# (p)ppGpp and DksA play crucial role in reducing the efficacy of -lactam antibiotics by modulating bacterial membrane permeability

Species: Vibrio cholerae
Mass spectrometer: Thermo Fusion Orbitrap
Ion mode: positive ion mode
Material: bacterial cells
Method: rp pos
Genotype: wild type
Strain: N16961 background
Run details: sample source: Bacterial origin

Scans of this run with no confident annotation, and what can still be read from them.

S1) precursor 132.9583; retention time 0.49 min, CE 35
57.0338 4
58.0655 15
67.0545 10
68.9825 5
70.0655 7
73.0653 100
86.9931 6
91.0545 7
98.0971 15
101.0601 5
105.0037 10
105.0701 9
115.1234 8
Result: No annotation.

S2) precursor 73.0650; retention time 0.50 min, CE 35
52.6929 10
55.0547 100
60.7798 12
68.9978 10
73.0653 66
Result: The ion is C4H9O+. A better scan would help confirm this.
Peak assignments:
- m/z 55.0547 C4H7+ loss of H2O
- m/z 73.0653 C4H9O+ (precursor)
Ranked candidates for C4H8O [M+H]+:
- 0.14 2-methylpropanal, CC(C)C=O
- 0.08 Butanone, CCC(C)=O
- 0.03 Butanal, CCCC=O
- 0.75 other

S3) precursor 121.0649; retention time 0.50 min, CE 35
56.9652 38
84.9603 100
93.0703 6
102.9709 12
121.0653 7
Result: The ion is C8H9O+. May be an in-source fragment. Much of the strong signal is not assigned to this ion. The spectrum may be mixed.

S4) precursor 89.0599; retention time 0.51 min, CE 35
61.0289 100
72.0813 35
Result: Likely formula C4H8O2 ([M+H]+, ion C4H9O2+).
Peak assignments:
- m/z 61.0289 C2H5O2+ loss of C2H4
Ranked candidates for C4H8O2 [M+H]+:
- 0.11 Ethyl acetate, CCOC(C)=O
- 0.05 2-methoxy-3-methyloxirane, COC1OC1C
- 0.04 2-methyloxetan-2-ol, CC1(O)CCO1
- 0.80 other

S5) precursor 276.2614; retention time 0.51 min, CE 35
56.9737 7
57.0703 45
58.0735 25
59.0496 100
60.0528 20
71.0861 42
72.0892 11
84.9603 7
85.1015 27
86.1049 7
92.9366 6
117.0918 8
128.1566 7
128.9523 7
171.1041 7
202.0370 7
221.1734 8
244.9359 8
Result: Likely formula C16H34O3 ([M+H]+, ion C16H35O3+). What was isolated is the M+1 isotope of that ion.

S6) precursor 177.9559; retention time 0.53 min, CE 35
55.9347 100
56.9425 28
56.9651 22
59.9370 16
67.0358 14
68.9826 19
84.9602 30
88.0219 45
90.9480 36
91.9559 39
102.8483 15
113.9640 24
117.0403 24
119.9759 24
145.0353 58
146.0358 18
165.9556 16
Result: Reads as inorganic or metal-containing ion.

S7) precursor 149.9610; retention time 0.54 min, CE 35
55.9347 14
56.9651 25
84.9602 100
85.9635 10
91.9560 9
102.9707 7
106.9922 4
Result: Reads as inorganic or metal-containing ion.

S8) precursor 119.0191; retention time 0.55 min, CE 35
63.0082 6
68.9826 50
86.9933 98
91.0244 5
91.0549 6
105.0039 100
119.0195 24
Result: Reads as magnesium adduct ion (MgC2H7O4+).
